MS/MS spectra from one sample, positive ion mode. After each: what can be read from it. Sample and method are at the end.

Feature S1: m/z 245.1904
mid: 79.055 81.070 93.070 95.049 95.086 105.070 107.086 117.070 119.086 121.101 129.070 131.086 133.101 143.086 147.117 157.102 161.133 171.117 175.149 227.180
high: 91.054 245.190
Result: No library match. No confident formula. Neutral losses: H2O to 227.180. Fragments with one fitting formula: 171.117 C13H15+, 161.133 C12H17+, 157.102 C12H13+, 147.117 C11H15+, 143.086 C11H11+, 133.101 C10H13+, 131.086 C10H11+, 129.070 C10H9+, 121.101 C9H13+, 119.086 C9H11+, 117.070 C9H9+, 107.086 C8H11+, 105.070 C8H9+, 95.086 C7H11+, 95.049 C6H7O+, 93.070 C7H9+, 91.054 C7H7+, 81.070 C6H9+, 79.055 C6H7+. Often a marker: 91.054 (benzyl or tropylium); isomers are possible. Eluted at 12.0 min.

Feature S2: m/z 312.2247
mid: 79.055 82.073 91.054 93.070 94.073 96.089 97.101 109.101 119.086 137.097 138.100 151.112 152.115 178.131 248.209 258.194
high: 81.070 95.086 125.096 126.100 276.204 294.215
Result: Composition C18H31O4+; not identified further. What was isolated is the M+1 isotope of that ion. Eluted at 12.1 min.

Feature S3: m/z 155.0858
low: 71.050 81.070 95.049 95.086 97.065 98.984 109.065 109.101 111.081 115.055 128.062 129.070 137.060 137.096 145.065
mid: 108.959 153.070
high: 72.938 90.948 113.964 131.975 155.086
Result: Composition C12H11+; not identified further. Possibly formed in the source. Some main peaks are unassigned, so the spectrum may be mixed. Eluted at 12.1 min.

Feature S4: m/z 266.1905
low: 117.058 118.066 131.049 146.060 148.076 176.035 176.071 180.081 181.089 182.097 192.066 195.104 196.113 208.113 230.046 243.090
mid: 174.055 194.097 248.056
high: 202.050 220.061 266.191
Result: Composition C19H24N+; not identified further. A better scan would help confirm this. Some main peaks are unassigned, so the spectrum may be mixed. Eluted at 12.1 min.

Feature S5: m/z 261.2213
mid: 79.055 [C6H7+] 81.070 [C6H9+] 91.054 [C7H7+] 93.070 [C7H9+] 95.086 [C7H11+] 105.070 [C8H9+] 107.086 [C8H11+] 119.086 [C9H11+] 121.101 [C9H13+] 131.086 [C10H11+] 133.101 [C10H13+] 135.117 [C10H15+] 145.101 [C11H13+] 147.117 [C11H15+] 149.133 [C11H17+] 159.117 [C12H15+] 161.133 [C12H17+] 163.148 [C12H19+] 173.133 [C13H17+] 187.148 [C14H19+]
high: 243.211 [C18H27+] 261.221 [precursor]
Result: Tentatively the lipid FA 18:3 (C18H30O2, [M+H-H2O]+). Eluted at 12.3 min.

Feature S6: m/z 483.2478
low: 83.086 91.054 [C7H7+] 105.070 [C8H9+] 107.086 [C8H11+] 109.101 [C8H13+] 119.086 [C9H11+] 121.101 [C9H13+] 123.042 135.117 145.101 160.076 223.035 310.310 375.251
mid: 79.055 [C6H7+] 81.070 [C6H9+] 93.070 [C7H9+] 95.086 [C7H11+] 335.258 [C21H35O3+] 357.241
high: 148.998 [C2H7NaO4P+] 483.249 [precursor]
Result: Ion formula probably C23H41NaO7P+. Eluted at 12.3 min.
Candidates for C23H41O7P [M+Na]+, with the chance of each: CCC=CCC=CCC=CCCCCCCCC(=O)OCC(O)COP(=O)(O)OCC: 0.47; not listed: 0.53

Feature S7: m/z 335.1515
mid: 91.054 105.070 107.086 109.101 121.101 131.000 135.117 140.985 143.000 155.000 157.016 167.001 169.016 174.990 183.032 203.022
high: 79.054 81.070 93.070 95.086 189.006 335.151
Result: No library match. No confident formula. Fragments with one fitting formula: 135.117 C10H15+, 121.101 C9H13+, 109.101 C8H13+, 107.086 C8H11+, 105.070 C8H9+, 95.086 C7H11+, 93.070 C7H9+, 91.054 C7H7+, 81.070 C6H9+, 79.054 C6H7+. Often a marker: 91.054 (benzyl or tropylium); isomers are possible. Eluted at 12.3 min.

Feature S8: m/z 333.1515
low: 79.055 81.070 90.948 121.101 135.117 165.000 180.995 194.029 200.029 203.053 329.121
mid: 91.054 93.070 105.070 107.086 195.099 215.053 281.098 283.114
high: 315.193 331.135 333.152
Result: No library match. No confident formula. Fragments with one fitting formula: 121.101 C9H13+, 107.086 C8H11+, 105.070 C8H9+, 93.070 C7H9+, 91.054 C7H7+, 79.055 C6H7+. Eluted at 12.3 min.

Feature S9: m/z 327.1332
low: 81.070 [C6H9+] 83.086 [C6H11+] 84.081 [C5H10N+] 95.085 [C7H11+] 109.101 [C8H13+] 123.042 170.060 [C11H8NO+] 198.055 [C12H8NO2+] 199.063 [C12H9NO2+•] 200.071 [C12H10NO2+] 216.066 [C12H10NO3+] 226.050 [C13H8NO3+] 242.045 [C13H8NO4+] 243.053 [C13H9NO4+•] 257.056 [C13H9N2O4+] 270.063 [C14H10N2O4+•] 300.123 [C17H18NO4+]
mid: 244.061 [C13H10NO4+] 269.056 [C14H9N2O4+] 271.071 [C14H11N2O4+] 284.079 [C15H12N2O4+•]
high: 327.134 [precursor]
Result: Ion formula probably C18H19N2O4+. Eluted at 12.3 min.

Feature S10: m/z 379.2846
low: 79.053 [C6H7+] 81.069 [C6H9+] 95.084 101.096 [C6H13O+] 105.070 [C8H9+] 109.065 [C7H9O+] 123.081 [C8H11O+] 135.117 [C10H15+] 139.075 [C8H11O2+] 147.117 [C11H15+] 149.133 [C11H17+] 179.143 [C12H19O+] 181.159 [C12H21O+]
mid: 93.069 107.086 [C8H11+] 121.101 [C9H13+] 135.081 [C9H11O+] 165.091 [C10H13O2+] 177.128 [C12H17O+] 209.154 [C13H21O2+] 379.285 [precursor]
high: 347.259 [C22H35O3+]
Result: Likely formula C23H38O4 ([M+H]+, ion C23H39O4+). Eluted at 12.4 min.

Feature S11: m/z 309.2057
low: 93.070 95.086 [C7H11+] 107.086 109.065 [C7H9O+] 109.101 119.086 121.101 [C9H13+] 125.060 133.101 [C10H13+] 135.117 [C10H15+] 147.117 [C11H15+] 149.097 161.096 [C11H13O+] 175.112 [C12H15O+] 203.180 [C15H23+]
mid: 81.070 [C6H9+] 111.044 [C6H7O2+] 231.175 [C16H23O+] 249.185 [C16H25O2+] 277.180 [C17H25O3+] 295.190 [C17H27O4+]
high: 137.060 [C8H9O2+]
Result: Likely formula C18H28O4 ([M+H]+, ion C18H29O4+). Eluted at 12.7 min.

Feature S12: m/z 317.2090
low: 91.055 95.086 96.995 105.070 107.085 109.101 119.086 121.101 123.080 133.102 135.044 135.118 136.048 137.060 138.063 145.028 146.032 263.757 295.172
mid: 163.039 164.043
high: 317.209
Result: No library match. No confident formula. Fragments with one fitting formula: 137.060 C8H9O2+, 135.118 C10H15+, 123.080 C8H11O+, 121.101 C9H13+, 119.086 C9H11+, 109.101 C8H13+, 107.085 C8H11+, 105.070 C8H9+, 95.086 C7H11+, 91.055 C7H7+. Eluted at 12.8 min.

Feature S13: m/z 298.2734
mid: 79.054 [C6H7+] 82.074 93.070 [C7H9+] 96.089 98.105 107.086 [C8H11+] 109.101 [C8H13+] 110.105 121.101 [C9H13+] 125.096 [C8H13O+] 126.100 135.117 [C10H15+] 136.120 262.225 280.264 [C18H34NO+] 281.248 [C18H33O2+]
high: 81.070 [C6H9+] 83.086 [C6H11+] 95.086 [C7H11+] 97.101 [C7H13+] 280.236 298.274 [precursor]
Result: Composition C18H36NO2+; not identified further. Eluted at 12.9 min.

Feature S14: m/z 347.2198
low: 81.070 91.054 93.070 95.086 [C7H11+] 97.065 107.085 109.065 109.101 [C8H13+] 121.101 [C9H13+] 123.081 [C8H11O+] 123.117 131.086 135.081 [C9H11O+] 135.118 137.097 147.117 147.160 177.128 193.121 209.116 [C10H18NaO3+]
high: 329.209 [C19H30NaO3+] 347.220 [precursor]
Result: Ion formula probably C19H32NaO4+. Eluted at 13.2 min.

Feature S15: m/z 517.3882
low: 81.070 94.066 95.086 109.102 123.042 133.101 137.058 263.256 391.247
mid: 262.253 517.386 [precursor]
high: 233.115 [C12H18NaO3+]
Result: Ion formula probably C30H54NaO5+. Eluted at 13.4 min.

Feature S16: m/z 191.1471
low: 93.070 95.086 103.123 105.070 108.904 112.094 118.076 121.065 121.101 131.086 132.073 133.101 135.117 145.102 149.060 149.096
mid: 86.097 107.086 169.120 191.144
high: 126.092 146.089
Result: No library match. No confident formula. Neutral losses: C2H7N to 146.089. Eluted at 13.8 min.

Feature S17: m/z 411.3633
low: 71.086 [C5H11+] 79.055 [C6H7+] 85.102 [C6H13+] 93.070 [C7H9+] 95.049 [C6H7O+] 97.065 [C6H9O+] 107.049 [C7H7O+] 107.086 [C8H11+] 109.102 [C8H13+] 111.116 [C8H15+] 119.086 [C9H11+] 131.087 135.117 [C10H15+] 145.102 [C11H13+] 149.133 [C11H17+] 157.101 [C12H13+] 237.818 264.161
mid: 81.070 [C6H9+] 95.086 [C7H11+]
high: 411.363 [precursor]
Result: Tentatively Stigmasta-3,5-dien-7-one, CCC(CCC(C)C1CCC2C3C(=O)C=C4C=CCCC4(C)C3CCC12C)C(C)C or a related isomer (C29H46O, [M+H]+). Class: Steroids and steroid derivatives. Eluted at 14.3 min.
Candidates for C29H46O [M+H]+, with the chance of each: Stigmasta-3,5-dien-7-one, CCC(CCC(C)C1CCC2C3C(=O)C=C4C=CCCC4(C)C3CCC12C)C(C)C: 0.41; Stigmasta-4,6-dien-3-one, CCC(CCC(C)C1CCC2C3C=CC4=CC(=O)CCC4(C)C3CCC12C)C(C)C: 0.14; CCC(CCC(C)C1CCC2C3CC(=O)C4=CC=CCC4(C)C3CCC12C)C(C)C: 0.04; not listed: 0.41

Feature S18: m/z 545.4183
low: 123.043 222.762 230.993 233.115 [C12H18NaO3+] 252.870 260.241 427.695
high: 261.146 [C14H22NaO3+] 263.162 [C14H24NaO3+] 545.418 [precursor]
Result: Ion formula probably C32H58NaO5+. Eluted at 14.7 min.

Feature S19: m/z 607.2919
low: 101.071 [C4H9N2O+] 230.114 [C9H16N3O4+] 241.204 417.217 [C26H29N2O3+]
mid: 547.272 [C34H35N4O3+]
high: 607.292 [precursor]
Result: Ion formula probably C36H39N4O5+. Eluted at 15.0 min.
Candidates for C36H38N4O5 [M+H]+, with the chance of each: C=CC1=C(C)c2cc3nc(c4c5[nH]c(cc6[nH]c(cc1n2)c(C)c6CC)c(C)c5C(=O)OC(=O)C4)C(CCCOC(C)=O)C3C: 0.11; not listed: 0.89

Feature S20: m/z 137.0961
low: 81.070 [C6H9+] 109.102 [C8H13+] 119.086 [C9H11+]
mid: 95.086 [C7H11+]
high: 137.096 [precursor]
Result: Likely formula C9H12O ([M+H]+, ion C9H13O+). Eluted at 15.2 min.

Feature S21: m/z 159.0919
low: 72.938 76.933 88.969 90.948 94.944 114.972 115.054 [C9H7+] 116.986 117.057 117.960 125.003 125.961 128.951 131.069 135.945 135.970 146.962 153.956
mid: 130.065 [C9H8N+] 142.065 [C10H8N+]
high: 132.081 [C9H10N+] 159.092 [precursor]
Result: Ion formula probably C10H11N2+. A better scan would help confirm this. Eluted at 15.6 min.

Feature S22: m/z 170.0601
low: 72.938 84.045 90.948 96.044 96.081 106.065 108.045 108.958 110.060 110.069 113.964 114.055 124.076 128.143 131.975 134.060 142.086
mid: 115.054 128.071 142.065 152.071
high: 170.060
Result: Composition C11H8NO+; not identified further. Eluted at 15.6 min.

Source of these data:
Sample origin: Solanum lycopersicum
MS platform: Q Exactive
This injection: material: Locular Tissue; extract: methanol-water (1:1); method: Scherzo column, positive ESI, Q Exactive
Dataset: Tomato Endophyte Positive Mode
Tags: Tomato, Endophyte
